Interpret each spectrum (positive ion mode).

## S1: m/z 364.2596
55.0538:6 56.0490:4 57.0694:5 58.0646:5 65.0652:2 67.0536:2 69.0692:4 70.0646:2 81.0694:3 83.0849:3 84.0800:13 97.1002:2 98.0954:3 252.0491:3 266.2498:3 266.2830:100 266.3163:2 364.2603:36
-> Mass differences fit H3PO4 to 266.2830. Main product ions: 266.2830 C18H36N+, 84.0800 C5H10N+. The ion is C18H39NO4P+. Likely class: Organic phosphoric acids and derivatives. Confidence 0.94. Retention 14.2 min.

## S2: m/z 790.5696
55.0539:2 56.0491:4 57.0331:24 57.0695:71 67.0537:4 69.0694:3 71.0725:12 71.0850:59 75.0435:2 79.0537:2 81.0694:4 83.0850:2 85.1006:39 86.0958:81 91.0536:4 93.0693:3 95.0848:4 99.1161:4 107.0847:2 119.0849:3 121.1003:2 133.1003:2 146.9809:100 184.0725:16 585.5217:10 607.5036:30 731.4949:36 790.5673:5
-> Mass differences fit C3H9N to 731.4949. Tentatively the lipid PC O-36:4 (C44H82NO7P, [M+Na]+). Confidence 0.55. Retention 14.2 min.

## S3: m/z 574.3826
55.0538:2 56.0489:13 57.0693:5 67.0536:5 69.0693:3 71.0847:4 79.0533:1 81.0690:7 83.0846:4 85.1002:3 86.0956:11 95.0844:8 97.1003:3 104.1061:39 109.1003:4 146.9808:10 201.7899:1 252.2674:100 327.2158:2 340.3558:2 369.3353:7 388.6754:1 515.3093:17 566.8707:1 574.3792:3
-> Probably LPC 20:0, C28H58NO7P, as [M+Na]+. This scan alone may not settle the call. Confidence 0.72. Retention 14.2 min.

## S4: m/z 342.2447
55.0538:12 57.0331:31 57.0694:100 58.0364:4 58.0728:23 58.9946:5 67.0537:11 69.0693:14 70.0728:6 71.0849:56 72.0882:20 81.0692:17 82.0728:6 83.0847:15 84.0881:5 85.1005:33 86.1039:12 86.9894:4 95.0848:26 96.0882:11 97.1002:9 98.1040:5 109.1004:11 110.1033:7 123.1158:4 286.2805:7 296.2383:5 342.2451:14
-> By mass alone: 85.1005 C6H13+, 71.0849 C5H11+, 57.0694 C4H9+. Formula candidates: C19H36NO2S+ (score 0.83, explains 69%). Top candidate: [M+H]+ of C19H35NO2S. Retention 14.2 min.

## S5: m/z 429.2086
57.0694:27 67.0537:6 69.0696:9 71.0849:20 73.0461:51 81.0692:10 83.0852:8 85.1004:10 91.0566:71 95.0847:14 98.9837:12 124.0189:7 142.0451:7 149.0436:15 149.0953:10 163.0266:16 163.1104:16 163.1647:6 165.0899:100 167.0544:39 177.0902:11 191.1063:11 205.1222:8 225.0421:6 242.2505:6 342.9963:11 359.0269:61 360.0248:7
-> Likely siloxane background ion. Confidence 0.95. Retention 14.2 min.

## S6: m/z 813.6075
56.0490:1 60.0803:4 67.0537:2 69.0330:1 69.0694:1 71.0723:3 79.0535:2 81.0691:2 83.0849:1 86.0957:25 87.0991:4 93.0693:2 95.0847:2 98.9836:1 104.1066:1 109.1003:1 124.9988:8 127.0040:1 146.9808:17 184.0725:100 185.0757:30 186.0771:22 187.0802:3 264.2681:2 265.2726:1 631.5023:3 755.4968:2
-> Ion formula probably C45H86N2O8P+. Retention 14.2 min.

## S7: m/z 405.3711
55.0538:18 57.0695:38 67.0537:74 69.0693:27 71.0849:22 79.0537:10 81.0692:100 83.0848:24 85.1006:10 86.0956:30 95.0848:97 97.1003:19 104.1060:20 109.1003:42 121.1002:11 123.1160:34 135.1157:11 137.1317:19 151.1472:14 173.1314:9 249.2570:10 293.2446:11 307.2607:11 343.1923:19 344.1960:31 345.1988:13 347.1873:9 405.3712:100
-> By mass alone: 95.0848 C7H11+, 81.0692 C6H9+, 67.0537 C5H7+. Retention 14.2 min.

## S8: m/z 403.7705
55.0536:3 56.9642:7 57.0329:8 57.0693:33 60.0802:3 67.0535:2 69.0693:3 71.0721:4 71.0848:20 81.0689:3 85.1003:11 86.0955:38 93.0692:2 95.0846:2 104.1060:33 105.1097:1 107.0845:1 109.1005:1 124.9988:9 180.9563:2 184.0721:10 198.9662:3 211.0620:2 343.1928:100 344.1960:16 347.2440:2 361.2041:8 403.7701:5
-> By mass alone: 104.1060 C5H14NO+, 86.0955 C5H12N+, 57.0693 C4H9+. Often a marker: 104.1060 (choline); isomers are possible. Retention 14.3 min.

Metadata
Source: Homo sapiens
Mass spectrometer: Orbitrap Fusion Lumos
Method: C18 HSS T3, positive mode
Group: suite 2 material A
Extract: cold ethanol protein precipitation
Material: plasma (NIST RM 8231 suite)
Data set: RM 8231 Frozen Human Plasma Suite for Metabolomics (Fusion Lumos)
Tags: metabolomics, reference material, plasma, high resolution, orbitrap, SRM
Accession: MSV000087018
